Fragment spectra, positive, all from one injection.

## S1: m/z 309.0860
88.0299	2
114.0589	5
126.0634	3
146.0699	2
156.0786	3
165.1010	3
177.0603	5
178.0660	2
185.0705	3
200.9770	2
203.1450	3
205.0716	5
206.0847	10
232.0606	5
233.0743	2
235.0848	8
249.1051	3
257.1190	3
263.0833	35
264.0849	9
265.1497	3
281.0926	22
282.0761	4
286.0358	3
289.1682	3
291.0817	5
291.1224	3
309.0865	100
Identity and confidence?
Ion C17H13N2O4+, likely [M+H]+ of C17H12N2O4; structure open. (p = 0.86). Eluted at 3.9 min.
Structure candidates for C17H12N2O4 [M+H]+, most likely first: Flazin, O=C(O)c1cc2c([nH]c3ccccc32)c(-c2ccc(CO)o2)n1 0.47; something else 0.53
Peak formulas, by exact mass: 185.0705 = C11H9N2O+; 232.0606 = C12H10NO4+; 235.0848 = C15H11N2O+; 263.0833 = C16H11N2O2+; 281.0926 = C16H13N2O3+; 282.0761 = C16H12NO4+; 309.0865 = precursor

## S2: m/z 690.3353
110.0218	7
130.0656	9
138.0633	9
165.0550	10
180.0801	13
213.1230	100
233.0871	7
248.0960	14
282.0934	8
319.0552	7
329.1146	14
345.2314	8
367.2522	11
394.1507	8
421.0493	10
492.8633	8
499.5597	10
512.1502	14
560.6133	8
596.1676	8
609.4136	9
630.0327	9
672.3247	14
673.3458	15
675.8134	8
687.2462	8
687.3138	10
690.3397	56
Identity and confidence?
Neutral losses: H2O to 672.3247. Low-mass fragments fit 130.0656 C9H8N+. Eluted at 3.1 min.

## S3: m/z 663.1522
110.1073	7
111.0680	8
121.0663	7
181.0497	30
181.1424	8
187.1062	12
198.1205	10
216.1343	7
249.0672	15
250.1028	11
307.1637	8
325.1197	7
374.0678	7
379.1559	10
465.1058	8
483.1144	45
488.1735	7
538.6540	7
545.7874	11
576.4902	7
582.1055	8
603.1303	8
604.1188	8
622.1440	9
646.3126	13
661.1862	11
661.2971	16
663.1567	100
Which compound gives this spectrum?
Tentative composition C28H32NaO17+. (p = 0.59). Eluted at 3.3 min.
Peak formulas, by exact mass: 121.0663 = C8H9O+; 181.0497 = C9H9O4+; 307.1637 = C19H24NaO2+; 603.1303 = C26H28NaO15+; 663.1567 = precursor

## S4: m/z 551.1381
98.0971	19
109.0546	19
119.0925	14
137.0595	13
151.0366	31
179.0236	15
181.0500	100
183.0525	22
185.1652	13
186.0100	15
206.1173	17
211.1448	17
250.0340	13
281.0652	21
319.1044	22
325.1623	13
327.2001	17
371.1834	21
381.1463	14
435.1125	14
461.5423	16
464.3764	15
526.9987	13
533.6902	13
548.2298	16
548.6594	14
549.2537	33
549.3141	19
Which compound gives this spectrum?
Low-mass fragments fit 98.0971 C6H12N+. Eluted at 2.9 min.

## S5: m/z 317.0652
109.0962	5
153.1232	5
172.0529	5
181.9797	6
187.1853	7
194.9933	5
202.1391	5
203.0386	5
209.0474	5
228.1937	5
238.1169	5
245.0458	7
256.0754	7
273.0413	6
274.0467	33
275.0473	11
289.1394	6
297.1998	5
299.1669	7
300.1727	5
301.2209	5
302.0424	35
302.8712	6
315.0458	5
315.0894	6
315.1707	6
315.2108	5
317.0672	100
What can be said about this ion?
Tentative composition C16H13O7+. Eluted at 4.0 min.

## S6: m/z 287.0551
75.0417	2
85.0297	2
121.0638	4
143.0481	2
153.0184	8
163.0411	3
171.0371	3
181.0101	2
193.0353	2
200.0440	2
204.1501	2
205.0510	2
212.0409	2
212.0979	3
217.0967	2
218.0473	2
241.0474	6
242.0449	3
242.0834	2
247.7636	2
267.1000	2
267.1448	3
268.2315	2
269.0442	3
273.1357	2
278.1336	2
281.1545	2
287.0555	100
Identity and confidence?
Ion formula C15H11O6+; adduct and structure open. Eluted at 3.7 min.

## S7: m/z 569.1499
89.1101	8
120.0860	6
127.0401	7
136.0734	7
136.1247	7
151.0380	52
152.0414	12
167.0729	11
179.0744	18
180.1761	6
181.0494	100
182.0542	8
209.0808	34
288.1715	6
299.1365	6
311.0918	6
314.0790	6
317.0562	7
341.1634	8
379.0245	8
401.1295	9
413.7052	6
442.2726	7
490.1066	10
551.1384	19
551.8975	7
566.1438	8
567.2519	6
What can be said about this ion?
Tentative composition C25H29O15+. (p = 0.59). Eluted at 2.9 min.
Structure candidates for C25H28O15 [M+H]+, most likely first: Tarenninoside A, COc1cc(C(=O)OCC2OC(OC3OC=C(C(=O)O)C4CC=C(C(=O)O)C34)C(O)C(O)C2O)cc(OC)c1O 0.10; something else 0.90
Peak formulas, by exact mass: 127.0401 = C6H7O3+; 151.0380 = C8H7O3+; 181.0494 = C9H9O4+; 209.0808 = C11H13O4+; 311.0918 = C18H15O5+; 551.1384 = C25H27O14+

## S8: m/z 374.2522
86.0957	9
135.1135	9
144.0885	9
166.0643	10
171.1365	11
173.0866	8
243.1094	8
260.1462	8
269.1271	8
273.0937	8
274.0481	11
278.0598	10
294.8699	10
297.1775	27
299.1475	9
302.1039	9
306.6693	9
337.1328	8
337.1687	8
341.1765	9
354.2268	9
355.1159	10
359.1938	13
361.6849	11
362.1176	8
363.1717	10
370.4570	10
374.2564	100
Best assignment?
Low-mass fragments fit 86.0957 C5H12N+. Often a marker: 86.0957 (leucine or isoleucine immonium); isomers are possible. Eluted at 3.6 min.

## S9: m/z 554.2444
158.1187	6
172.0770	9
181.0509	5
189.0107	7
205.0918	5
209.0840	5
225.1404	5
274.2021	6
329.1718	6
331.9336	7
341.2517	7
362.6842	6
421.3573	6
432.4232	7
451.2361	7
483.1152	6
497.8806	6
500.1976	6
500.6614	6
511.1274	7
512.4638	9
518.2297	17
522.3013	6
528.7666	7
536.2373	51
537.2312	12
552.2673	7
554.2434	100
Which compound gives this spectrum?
Neutral losses: H2O to 536.2373. Candidate ion formulas, none certain: C27H42NO7P2+ (46% of fragment height). Eluted at 4.0 min.

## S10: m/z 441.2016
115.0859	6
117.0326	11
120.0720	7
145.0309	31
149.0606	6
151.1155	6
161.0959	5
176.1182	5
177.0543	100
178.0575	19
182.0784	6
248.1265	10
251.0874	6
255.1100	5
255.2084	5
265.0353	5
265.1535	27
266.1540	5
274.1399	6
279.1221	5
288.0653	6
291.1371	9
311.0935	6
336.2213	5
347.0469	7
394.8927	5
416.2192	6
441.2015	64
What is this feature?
Likely Diferuloyl putrescine, COc1cc(C=CC(=O)NCCCCNC(=O)C=Cc2ccc(O)c(OC)c2)ccc1O or a close isomer (C24H28N2O6, [M+H]+). Likely class: Cinnamic acids and derivatives. (p = 0.82). Eluted at 3.9 min.
Structure candidates for C24H28N2O6 [M+H]+, most likely first: Diferuloyl putrescine, COc1cc(C=CC(=O)NCCCCNC(=O)C=Cc2ccc(O)c(OC)c2)ccc1O 0.48; COc1cc(C=CC(=O)N(CCCCN)C(=O)C=Cc2ccc(O)c(OC)c2)ccc1O 0.05; COc1ccc(C=CC(=O)NCCCCNC(=O)C=Cc2ccc(O)c(OC)c2)cc1O (in silico) 0.03; something else 0.44
Peak formulas, by exact mass: 115.0859 = C5H11N2O+; 117.0326 = C8H5O+; 149.0606 = C9H9O2+; 161.0959 = C11H13O+; 177.0543 = C10H9O3+; 248.1265 = C14H18NO3+; 265.1535 = C14H21N2O3+; 279.1221 = C15H19O5+; 291.1371 = C20H19O2+; 441.2015 = precursor

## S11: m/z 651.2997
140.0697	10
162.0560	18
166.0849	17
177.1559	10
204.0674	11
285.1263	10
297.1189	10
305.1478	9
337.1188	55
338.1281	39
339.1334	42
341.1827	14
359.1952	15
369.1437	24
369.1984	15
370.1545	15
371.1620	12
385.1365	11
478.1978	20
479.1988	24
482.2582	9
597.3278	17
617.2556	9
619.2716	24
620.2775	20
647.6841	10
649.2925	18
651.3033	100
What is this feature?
Ion C34H43N4O9+, likely [M+H]+ of C34H42N4O9; structure open. This scan alone may not settle the call. (p = 0.73). Eluted at 3.5 min.
Structure candidates for C34H42N4O9 [M+H]+, most likely first: COC(=O)C1C(=O)c2c([nH]c(CC3NC(=O)C(C)=C3CCO)c2C)C1c1[nH]c(CC2NC(=O)C(CCO)=C2C)c(C)c1CCC(=O)O (in silico) 0.12; something else 0.88
Peak formulas, by exact mass: 140.0697 = C7H10NO2+; 162.0560 = C9H8NO2+; 338.1281 = C22H16N3O+; 370.1545 = C23H20N3O2+; 479.1988 = C23H31N2O9+; 617.2556 = C33H37N4O8+; 619.2716 = C33H39N4O8+; 651.3033 = precursor

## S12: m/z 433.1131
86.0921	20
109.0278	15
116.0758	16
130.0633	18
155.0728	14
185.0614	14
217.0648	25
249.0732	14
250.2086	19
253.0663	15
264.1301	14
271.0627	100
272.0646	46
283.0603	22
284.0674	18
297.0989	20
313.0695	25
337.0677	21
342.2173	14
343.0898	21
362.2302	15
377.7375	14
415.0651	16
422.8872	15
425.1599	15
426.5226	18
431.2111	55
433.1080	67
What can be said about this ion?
Tentative composition C21H21O10+. Eluted at 2.9 min.

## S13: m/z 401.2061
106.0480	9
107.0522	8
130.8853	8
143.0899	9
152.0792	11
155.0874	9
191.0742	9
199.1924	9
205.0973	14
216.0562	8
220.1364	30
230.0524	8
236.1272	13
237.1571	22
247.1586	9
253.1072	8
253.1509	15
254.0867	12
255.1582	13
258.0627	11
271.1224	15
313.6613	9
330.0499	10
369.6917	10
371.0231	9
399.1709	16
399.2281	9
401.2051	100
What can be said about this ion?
Tentative composition C22H29N2O5+. This scan alone may not settle the call. Eluted at 2.9 min.

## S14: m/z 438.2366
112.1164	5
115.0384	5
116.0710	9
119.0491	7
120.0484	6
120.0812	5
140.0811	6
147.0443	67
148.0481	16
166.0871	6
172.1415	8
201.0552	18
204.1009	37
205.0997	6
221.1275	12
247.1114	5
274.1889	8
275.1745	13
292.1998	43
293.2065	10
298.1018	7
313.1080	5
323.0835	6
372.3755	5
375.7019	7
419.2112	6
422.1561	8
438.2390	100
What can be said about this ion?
Likely Dicoumaroyl Spermidine, O=C(C=Cc1ccc(O)cc1)NCCCCNCCCNC(=O)C=Cc1ccc(O)cc1 (C25H31N3O4, [M+H]+). (p = 0.81). Eluted at 2.9 min.
Structure candidates for C25H31N3O4 [M+H]+, most likely first: Dicoumaroyl Spermidine, O=C(C=Cc1ccc(O)cc1)NCCCCNCCCNC(=O)C=Cc1ccc(O)cc1 0.81; something else 0.19
Peak formulas, by exact mass: 115.0384 = C5H7O3+; 116.0710 = C5H10NO2+; 119.0491 = C8H7O+; 120.0812 = C8H10N+; 140.0811 = C6H10N3O+; 147.0443 = C9H7O2+ coumaroyl acylium; 166.0871 = C9H12NO2+; 201.0552 = C12H9O3+; 204.1009 = C12H14NO2+; 205.0997 = C16H13+; 221.1275 = C12H17N2O2+; 247.1114 = C18H15O+; 275.1745 = C16H23N2O2+; 292.1998 = C16H26N3O2+; 438.2390 = precursor

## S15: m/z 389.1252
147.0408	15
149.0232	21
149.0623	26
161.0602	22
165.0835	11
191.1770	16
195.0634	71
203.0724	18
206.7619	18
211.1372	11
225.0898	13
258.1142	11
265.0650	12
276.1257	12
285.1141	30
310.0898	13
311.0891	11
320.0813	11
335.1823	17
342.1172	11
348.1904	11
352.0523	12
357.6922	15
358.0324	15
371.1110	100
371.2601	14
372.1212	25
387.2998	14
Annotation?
Tentative composition C20H21O8+. This scan alone may not settle the call. Some main peaks are unassigned, so the spectrum may be mixed. Eluted at 3.9 min.

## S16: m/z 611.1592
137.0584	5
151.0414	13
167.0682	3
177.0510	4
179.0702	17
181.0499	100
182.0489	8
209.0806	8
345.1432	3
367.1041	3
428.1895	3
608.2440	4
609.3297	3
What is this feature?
Tentative composition C27H31O16+. (p = 0.59). Eluted at 3.4 min.
Peak formulas, by exact mass: 137.0584 = C8H9O2+; 179.0702 = C10H11O3+; 181.0499 = C9H9O4+; 209.0806 = C11H13O4+

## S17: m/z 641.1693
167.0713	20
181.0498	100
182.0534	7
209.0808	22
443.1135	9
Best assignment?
Tentative composition C28H33O17+. (p = 0.67). Eluted at 3.3 min.
Peak formulas, by exact mass: 167.0713 = C9H11O3+; 181.0498 = C9H9O4+; 209.0808 = C11H13O4+

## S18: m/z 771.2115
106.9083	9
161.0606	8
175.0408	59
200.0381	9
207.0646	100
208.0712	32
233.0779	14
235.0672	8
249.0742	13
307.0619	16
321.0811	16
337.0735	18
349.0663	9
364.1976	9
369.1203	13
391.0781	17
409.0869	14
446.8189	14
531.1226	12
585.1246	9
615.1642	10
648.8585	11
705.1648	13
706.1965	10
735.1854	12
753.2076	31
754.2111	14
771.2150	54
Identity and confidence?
Tentative composition C37H39O18+. (p = 0.80). Eluted at 3.0 min.
Peak formulas, by exact mass: 161.0606 = C10H9O2+; 175.0408 = C10H7O3+; 207.0646 = C11H11O4+; 249.0742 = C13H13O5+; 307.0619 = C18H11O5+; 321.0811 = C12H17O10+; 369.1203 = C17H21O9+; 585.1246 = C28H25O14+; 615.1642 = C30H31O14+; 705.1648 = C32H33O18+; 735.1854 = C37H35O16+; 753.2076 = C37H37O17+; 771.2150 = precursor

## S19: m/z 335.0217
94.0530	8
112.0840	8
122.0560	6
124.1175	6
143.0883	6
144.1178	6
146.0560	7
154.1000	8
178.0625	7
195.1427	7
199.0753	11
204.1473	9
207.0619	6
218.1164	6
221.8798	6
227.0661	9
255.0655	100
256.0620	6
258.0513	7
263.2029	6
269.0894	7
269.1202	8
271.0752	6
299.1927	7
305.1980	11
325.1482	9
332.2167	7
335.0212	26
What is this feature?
Neutral losses: SO3 to 255.0655. Candidate ion formulas, none certain: C15H11O7S+ (34% of fragment height). Eluted at 3.0 min.

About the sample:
Source: Mus musculus
MS platform: maXis
Study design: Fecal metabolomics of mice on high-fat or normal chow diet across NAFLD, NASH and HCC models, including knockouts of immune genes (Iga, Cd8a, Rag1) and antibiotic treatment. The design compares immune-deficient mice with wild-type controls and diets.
Treatment: normal chow diet
Time: 6 months
Health: NASH, HCC
Antibiotics: none
Strain: C57Bl/6
Method: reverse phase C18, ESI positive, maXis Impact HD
Material: feces
Extract: ethanol-water (9:1)
Dataset: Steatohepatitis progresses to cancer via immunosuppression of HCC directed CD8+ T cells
